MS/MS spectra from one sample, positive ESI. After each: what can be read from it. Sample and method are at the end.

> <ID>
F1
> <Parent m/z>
442.3381
99.0803 (82) <C6H11O+>
117.0919 (655) <C6H13O2+>
133.1019 (78) <C10H13+>
175.1345 (433)
191.1250 (89)
201.0470 (75)
219.1501 (99)
233.1793 (266)
268.0867 (119)
283.2653 (109)
286.0968 (89)
320.1673 (85)
351.0514 (92)
398.1574 (116)
398.2031 (82)
425.3059 (999) <C21H45O8+ (NH3 lost)>
426.3105 (153)
442.3332 (116) <C21H48NO8+ precursor>
$$$$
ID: Ion formula probably C21H48NO8+. Retention time: 254 s.

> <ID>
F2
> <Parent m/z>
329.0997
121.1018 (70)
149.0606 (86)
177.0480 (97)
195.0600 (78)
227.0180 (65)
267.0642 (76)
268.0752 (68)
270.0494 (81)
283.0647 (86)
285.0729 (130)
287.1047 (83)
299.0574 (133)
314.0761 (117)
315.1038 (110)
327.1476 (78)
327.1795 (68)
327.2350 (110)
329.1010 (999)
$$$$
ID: The ion is C18H17O6+. A better scan would help confirm this. Retention time: 248 s.

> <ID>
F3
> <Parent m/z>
704.3986
86.0963 (69) <C5H12N+>
158.0946 (42) <C11H12N+>
185.0902 (38)
205.0961 (47) <C11H13N2O2+>
221.1248 (98) <C7H17N4O4+>
256.1284 (39)
284.1996 (38) <C19H26NO+>
502.2834 (39) <C22H40N5O8+>
573.3029 (72)
591.3121 (122)
592.3160 (56)
603.3479 (48) <C30H47N6O7+>
668.3750 (91) <C34H50N7O7+ (2 H2O lost)>
676.4061 (68) <C33H54N7O8+ (CO lost)>
686.3873 (360) <C34H52N7O8+ (H2O lost)>
687.3969 (195)
688.4001 (44)
704.3980 (999) <C34H54N7O9+ precursor>
$$$$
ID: Likely formula C34H53N7O9 ([M+H]+, ion C34H54N7O9+). Likely class: Carboxylic acids and derivatives. Retention time: 269 s.

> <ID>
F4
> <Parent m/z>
442.3376
117.0921 (566) <C6H13O2+>
148.0757 (73)
148.8938 (79)
175.1301 (373)
193.1384 (85)
216.0506 (73)
233.1760 (502)
234.1863 (114) <C15H24NO+>
246.0941 (101)
291.2161 (158)
341.1234 (117)
367.2673 (130) <C18H39O7+ (C3H9NO lost)>
374.1596 (73)
397.0017 (79)
425.3069 (999) <C21H45O8+ (NH3 lost)>
426.3131 (515)
431.2189 (76)
442.3415 (231)
$$$$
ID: Ion formula probably C21H48NO8+. This ion alone may not settle the call. Retention time: 257 s.

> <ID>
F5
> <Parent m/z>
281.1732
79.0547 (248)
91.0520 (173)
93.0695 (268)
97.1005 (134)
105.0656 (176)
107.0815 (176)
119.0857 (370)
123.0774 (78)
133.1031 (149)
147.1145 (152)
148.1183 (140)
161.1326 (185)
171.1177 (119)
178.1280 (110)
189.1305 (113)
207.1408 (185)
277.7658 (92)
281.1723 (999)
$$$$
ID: Low-mass fragments fit 161.1326 C12H17+, 119.0857 C9H11+, 97.1005 C7H13+, 79.0547 C6H7+. Formula: undetermined. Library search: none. Retention time: 266 s.

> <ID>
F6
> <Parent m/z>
725.2273
135.1120 (41)
177.0524 (47) <C10H9O3+>
317.1270 (42)
328.0639 (43)
331.0449 (45) <C16H11O8+>
345.0406 (38)
345.0693 (41)
346.0710 (42)
361.0960 (75) <C11H21O13+>
367.2514 (54)
389.0870 (176) <C19H17O9+>
390.1060 (59)
392.1467 (50)
419.1335 (999) <C21H23O9+>
420.1368 (236)
421.1420 (42)
723.2436 (45)
725.2273 (139) <C33H41O18+ precursor>
$$$$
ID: Ion formula probably C33H41O18+. Retention time: 247 s.
Ranked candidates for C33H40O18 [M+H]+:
0.08 Natsudaidain 3-(4-O-3-hydroxy-3-methylglutaroylglucoside), COc1ccc(-c2oc3c(OC)c(OC)c(OC)c(OC)c3c(=O)c2OC2OC(CO)C(OC(=O)CC(C)(O)CC(=O)O)C(O)C2O)cc1OC
0.08 COc1ccc(-c2oc3c(OC)c(OC)c(OC)c(OC)c3c(=O)c2OC2OC(COC(=O)CC(C)(O)CC(=O)O)C(O)C(O)C2O)cc1OC
0.84 none of these

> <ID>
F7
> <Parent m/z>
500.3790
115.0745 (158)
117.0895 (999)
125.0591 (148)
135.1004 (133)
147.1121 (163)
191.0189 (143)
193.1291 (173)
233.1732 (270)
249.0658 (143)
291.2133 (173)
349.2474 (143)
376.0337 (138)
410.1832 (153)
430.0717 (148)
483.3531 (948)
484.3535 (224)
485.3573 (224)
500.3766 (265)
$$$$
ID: [M+NH4]+ of C24H50O9; a weak lead is PPG (8), CC(O)COC(C)COC(C)COC(C)COC(C)COC(C)COC(C)COC(C)CO or something close to it. Retention time: 288 s.

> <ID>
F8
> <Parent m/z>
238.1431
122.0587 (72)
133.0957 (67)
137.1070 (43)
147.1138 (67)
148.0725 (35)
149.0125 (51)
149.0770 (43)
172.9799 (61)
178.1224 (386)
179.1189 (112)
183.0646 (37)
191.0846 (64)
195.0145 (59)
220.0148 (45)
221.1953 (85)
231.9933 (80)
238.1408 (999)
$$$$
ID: The ion is C13H20NO3+. A better scan would help confirm this. Retention time: 280 s.

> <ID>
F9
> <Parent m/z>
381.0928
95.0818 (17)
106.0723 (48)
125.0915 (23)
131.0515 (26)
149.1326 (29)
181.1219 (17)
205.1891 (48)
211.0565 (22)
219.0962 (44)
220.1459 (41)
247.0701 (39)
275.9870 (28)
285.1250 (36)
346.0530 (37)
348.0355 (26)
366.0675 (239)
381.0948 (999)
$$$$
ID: Ion formula probably C19H18NaO7+. A better scan would help confirm this. Retention time: 243 s.

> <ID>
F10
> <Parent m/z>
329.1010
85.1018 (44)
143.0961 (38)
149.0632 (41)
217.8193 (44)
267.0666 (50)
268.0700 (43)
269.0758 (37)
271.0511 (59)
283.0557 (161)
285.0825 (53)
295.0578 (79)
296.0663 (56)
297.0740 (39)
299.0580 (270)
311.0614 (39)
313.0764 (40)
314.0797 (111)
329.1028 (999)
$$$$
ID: Likely formula C18H16O6 ([M+H]+, ion C18H17O6+). Retention time: 246 s.

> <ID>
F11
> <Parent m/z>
726.3802
137.0872 (108)
143.1196 (87)
193.0695 (87)
215.1261 (108)
229.1429 (352)
243.1510 (87) <C7H20N6NaO2+>
244.1634 (87)
269.1720 (90)
300.1873 (105)
315.1808 (102)
349.2550 (214)
351.2619 (108)
355.2093 (268)
367.2554 (129)
623.7958 (105)
682.3441 (187) <C33H49N5NaO9+ (CH4N2 lost)>
723.3696 (135)
726.3802 (999) <C34H53N7NaO9+ precursor>
$$$$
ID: Likely formula C34H53N7O9 ([M+Na]+, ion C34H53N7NaO9+). A better scan would help confirm this. Retention time: 270 s.

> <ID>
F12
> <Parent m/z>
725.2304
85.0252 (29)
177.0553 (28)
207.0625 (23)
328.0555 (27)
329.0644 (23)
346.0648 (52)
361.0890 (39)
367.2452 (28)
371.0750 (28)
374.0601 (18)
389.0844 (317) <C19H17O9+>
390.0889 (58)
404.1092 (63)
419.0529 (18)
419.1329 (999) <C21H23O9+>
419.2124 (19)
420.1359 (304)
725.2271 (204)
$$$$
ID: [M+H]+ of C33H40O18; a weak lead is Natsudaidain 3-(4-O-3-hydroxy-3-methylglutaroylglucoside), COc1ccc(-c2oc3c(OC)c(OC)c(OC)c(OC)c3c(=O)c2OC2OC(CO)C(OC(=O)CC(C)(O)CC(=O)O)C(O)C2O)cc1OC or something close to it. Likely class: Flavonoids. Retention time: 245 s.
Ranked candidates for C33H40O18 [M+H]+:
0.43 Natsudaidain 3-(4-O-3-hydroxy-3-methylglutaroylglucoside), COc1ccc(-c2oc3c(OC)c(OC)c(OC)c(OC)c3c(=O)c2OC2OC(CO)C(OC(=O)CC(C)(O)CC(=O)O)C(O)C2O)cc1OC
0.36 COc1ccc(-c2oc3c(OC)c(OC)c(OC)c(OC)c3c(=O)c2OC2OC(COC(=O)CC(C)(O)CC(=O)O)C(O)C(O)C2O)cc1OC
0.21 none of these

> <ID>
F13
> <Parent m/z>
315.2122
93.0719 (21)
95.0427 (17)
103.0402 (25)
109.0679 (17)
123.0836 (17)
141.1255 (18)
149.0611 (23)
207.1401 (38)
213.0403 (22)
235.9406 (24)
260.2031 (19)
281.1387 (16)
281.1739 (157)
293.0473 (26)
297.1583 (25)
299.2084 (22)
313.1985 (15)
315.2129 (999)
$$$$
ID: The ion is C15H32NaO5+. This ion alone may not settle the call. Retention time: 274 s.

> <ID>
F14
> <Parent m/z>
201.1111
81.0667 (296)
95.0489 (346) <C6H7O+>
109.0639 (378) <C7H9O+ (C3H8O3 lost)>
110.0654 (150)
113.0583 (189) <C6H9O2+ (C4H8O2 lost)>
123.0417 (396)
127.0747 (357) <C7H11O2+ (C3H6O2 lost)>
141.0558 (200)
141.0895 (999) <C8H13O2+ (C2H4O2 lost)>
141.9649 (103)
155.0402 (75)
155.0677 (874)
161.1333 (68)
169.0857 (753) <C9H13O3+ (CH4O lost)>
170.0874 (111)
173.0783 (260)
181.1104 (78)
187.0987 (161)
$$$$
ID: Likely formula C10H16O4 ([M+H]+, ion C10H17O4+). A better scan would help confirm this. Retention time: 275 s.
Ranked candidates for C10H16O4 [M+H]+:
0.19 dimethyl cyclohexanedicarboxylate, COC(=O)C1CCC(C(=O)OC)CC1
0.07 dimethyl cyclohexane-1,1-dicarboxylate, COC(=O)C1(C(=O)OC)CCCCC1
0.03 dimethyl (1R,2R)-cyclohexane-1,2-dicarboxylate, COC(=O)C1CCCCC1C(=O)OC
0.03 dimethyl 3-methylcyclopentane-1,1-dicarboxylate, COC(=O)C1(C(=O)OC)CCC(C)C1
0.68 none of these

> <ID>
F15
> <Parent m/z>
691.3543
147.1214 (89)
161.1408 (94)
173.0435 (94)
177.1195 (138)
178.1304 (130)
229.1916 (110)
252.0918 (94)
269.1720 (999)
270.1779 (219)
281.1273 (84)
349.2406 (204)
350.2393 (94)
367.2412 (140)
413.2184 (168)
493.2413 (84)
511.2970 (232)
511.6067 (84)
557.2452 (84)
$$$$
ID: Formula: undetermined. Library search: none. Retention time: 258 s.

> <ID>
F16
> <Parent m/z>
731.3464
121.0977 (173) <C4H13N2O2+>
257.0936 (140)
282.1471 (128)
287.0627 (112)
307.1720 (132)
522.2268 (124)
530.3030 (160)
567.2651 (217)
567.3082 (165)
608.2396 (132)
617.1826 (165)
623.2974 (116)
669.8126 (128)
687.8262 (144)
728.4036 (285)
729.3257 (534)
729.4067 (136)
731.3427 (999) <C37H47N8O8+ precursor>
$$$$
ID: Ion formula probably C37H47N8O8+. This ion alone may not settle the call. Retention time: 244 s.

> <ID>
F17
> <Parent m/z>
238.1432
94.0641 (83) <C6H8N+>
109.1003 (72) <C8H13+>
120.0842 (75)
136.1122 (147) <C9H14N+>
178.1233 (554) <C11H16NO+ (C2H4O2 lost)>
179.1226 (87)
186.0275 (109)
192.1194 (53)
213.9240 (113)
225.0383 (94)
238.1424 (999) <C13H20NO3+ precursor>
$$$$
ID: Likely formula C13H19NO3 ([M+H]+, ion C13H20NO3+). A better scan would help confirm this. Retention time: 288 s.

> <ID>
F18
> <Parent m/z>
704.3983
86.0967 (80) <C5H12N+>
120.0780 (74)
205.0950 (106)
221.1248 (193) <C7H17N4O4+>
249.1253 (151) <C18H17O+>
250.1200 (111)
284.1946 (97)
288.1326 (89) <C15H18N3O3+>
306.1451 (234)
318.1803 (131) <C17H24N3O3+>
478.2315 (75) <C22H32N5O7+>
591.3206 (209)
668.3780 (113) <C34H50N7O7+ (2 H2O lost)>
676.4044 (136) <C33H54N7O8+ (CO lost)>
677.4052 (77)
686.3894 (282) <C34H52N7O8+ (H2O lost)>
687.3897 (252)
704.3953 (999) <C34H54N7O9+ precursor>
$$$$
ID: Likely formula C34H53N7O9 ([M+H]+, ion C34H54N7O9+). Likely class: Carboxylic acids and derivatives. Retention time: 268 s.

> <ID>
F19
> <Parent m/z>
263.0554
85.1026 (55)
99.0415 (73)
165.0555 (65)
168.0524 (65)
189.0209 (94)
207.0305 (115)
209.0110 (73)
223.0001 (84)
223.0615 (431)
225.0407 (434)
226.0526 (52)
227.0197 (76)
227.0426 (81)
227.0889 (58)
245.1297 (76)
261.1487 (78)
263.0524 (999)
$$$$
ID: Reads as siloxane background ion. A better scan would help confirm this. Retention time: 287 s.

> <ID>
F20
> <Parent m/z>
749.2311
127.0408 (76)
145.0464 (48)
171.1081 (48)
261.0807 (53) <C7H17O10+>
289.0867 (50) <C19H13O3+>
317.0632 (92) <C16H13O7+>
330.0347 (98)
345.0588 (490) <C17H13O8+>
346.0683 (565)
347.0921 (69) <C21H15O5+>
381.9880 (49)
443.1339 (999)
444.1407 (264)
445.1343 (98) <C19H25O12+>
459.1647 (48)
491.1521 (48) <C24H27O11+>
633.7355 (49)
741.8689 (52)
$$$$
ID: Ion formula probably C35H41O18+. Retention time: 263 s.

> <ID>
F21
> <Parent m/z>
141.0903
81.0698 (655) <C6H9+ (C2H4O2 lost)>
109.0647 (454) <C7H9O+ (CH4O lost)>
110.0689 (67)
113.1033 (73)
123.0788 (46) <C8H11O+ (H2O lost)>
125.9627 (70)
127.0689 (40)
141.0895 (999) <C8H13O2+ precursor>
$$$$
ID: Likely formula C8H12O2 ([M+H]+, ion C8H13O2+). Retention time: 274 s.
Ranked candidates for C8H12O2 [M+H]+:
0.07 C=CC1C(C)C1C(=O)OC
0.07 methyl spiro[2.3]hexane-6-carboxylate, COC(=O)C1CCC12CC2
0.06 6-(methoxymethyl)bicyclo[3.1.0]hexan-3-one, COCC1C2CC(=O)CC12
0.05 7-methoxybicyclo[3.2.0]heptan-2-one, COC1CC2CCC(=O)C21
0.05 2-methoxy-3,4-dimethylcyclopent-2-en-1-one, COC1=C(C)C(C)CC1=O
0.70 none of these

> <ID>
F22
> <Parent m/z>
201.1112
81.0758 (113)
82.0723 (40)
109.0659 (372) <C7H9O+ (C3H8O3 lost)>
109.0923 (37)
112.0479 (49)
113.0575 (40)
123.0440 (83) <C7H7O2+ (C3H10O2 lost)>
123.0815 (41) <C8H11O+ (C2H6O3 lost)>
127.0324 (35)
135.9460 (67)
141.0481 (37)
141.0911 (999) <C8H13O2+ (C2H4O2 lost)>
142.0907 (89)
169.0830 (447)
170.0885 (54)
182.1270 (70)
187.0943 (259) <C9H15O4+ (CH2 lost)>
201.1151 (52)
$$$$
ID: Likely formula C10H16O4 ([M+H]+, ion C10H17O4+). A better scan would help confirm this. Retention time: 274 s.
Ranked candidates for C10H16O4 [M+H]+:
0.06 dimethyl cyclohexane-1,1-dicarboxylate, COC(=O)C1(C(=O)OC)CCCCC1
0.06 dimethyl cyclohexanedicarboxylate, COC(=O)C1CCC(C(=O)OC)CC1
0.88 none of these

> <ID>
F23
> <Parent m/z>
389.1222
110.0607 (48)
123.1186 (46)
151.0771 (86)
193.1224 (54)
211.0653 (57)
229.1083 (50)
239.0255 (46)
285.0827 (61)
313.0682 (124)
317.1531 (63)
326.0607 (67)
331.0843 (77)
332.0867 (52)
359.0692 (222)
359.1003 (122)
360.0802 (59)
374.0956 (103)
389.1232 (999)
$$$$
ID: The ion is C20H21O8+. A better scan would help confirm this. Retention time: 262 s.

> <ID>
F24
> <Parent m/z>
442.3372
83.0488 (81) <C5H7O+>
104.0409 (67)
117.0911 (642) <C6H13O2+>
121.1003 (75) <C9H13+>
135.1102 (70)
175.1061 (64)
175.1320 (321) <C9H19O3+>
233.1735 (114) <C12H25O4+>
234.1782 (92)
249.0745 (131)
272.1129 (95)
275.0522 (81)
300.8816 (75)
398.7106 (70)
414.1730 (70)
425.3076 (999) <C21H45O8+ (NH3 lost)>
426.3114 (67)
426.6532 (81)
$$$$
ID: [M+NH4]+ of C21H44O8; a weak lead is PPG (7), CC(O)COC(C)COC(C)COC(C)COC(C)COC(C)COC(C)CO or something close to it. Likely class: Organooxygen compounds. Retention time: 255 s.
Ranked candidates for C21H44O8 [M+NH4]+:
0.21 PPG (7), CC(O)COC(C)COC(C)COC(C)COC(C)COC(C)COC(C)CO
0.10 OCCCOCCCOCCCOCCCOCCCOCCCOCCCO
0.05 CC(O)COCC(C)OCC(C)OCC(C)OCC(C)OCC(C)OCC(C)O
0.64 none of these

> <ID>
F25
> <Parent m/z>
389.1217
151.0750 (37) <C9H11O2+>
163.0706 (36)
187.1468 (30)
197.0025 (56)
215.0161 (58) <C8H7O7+>
310.0808 (45)
316.0543 (39)
317.0544 (33)
331.0755 (40)
341.0580 (67)
344.0504 (38)
359.0755 (690) <C18H15O8+ (C2H6 lost)>
360.0752 (198)
361.0862 (32)
373.0882 (53) <C19H17O8+ (CH4 lost)>
374.0920 (133)
375.0998 (50)
389.1217 (999) <C20H21O8+ precursor>
$$$$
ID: Likely formula C20H20O8 ([M+H]+, ion C20H21O8+). Likely class: Flavonoids. A better scan would help confirm this. Retention time: 263 s.
Ranked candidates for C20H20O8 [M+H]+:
0.06 5-Demethylnobiletin, COc1ccc(-c2cc(=O)c3c(O)c(OC)c(OC)c(OC)c3o2)cc1OC
0.04 4'-hydroxy-3',5,6,7,8-pentamethoxyflavone, COc1cc(-c2cc(=O)c3c(OC)c(OC)c(OC)c(OC)c3o2)ccc1O
0.03 COc1cc2oc(-c3ccc(OC)c(OC)c3O)c(OC)c(=O)c2cc1OC
0.03 UNII-8YB4C23QVN, COc1ccc(-c2cc(=O)c3c(OC)c(OC)c(O)c(OC)c3o2)cc1OC
0.84 none of these

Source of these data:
Organism: Citrus sinensis
Acquired on: maXis 4G
This injection: extract: ethanol (100%); material: leaf
Study: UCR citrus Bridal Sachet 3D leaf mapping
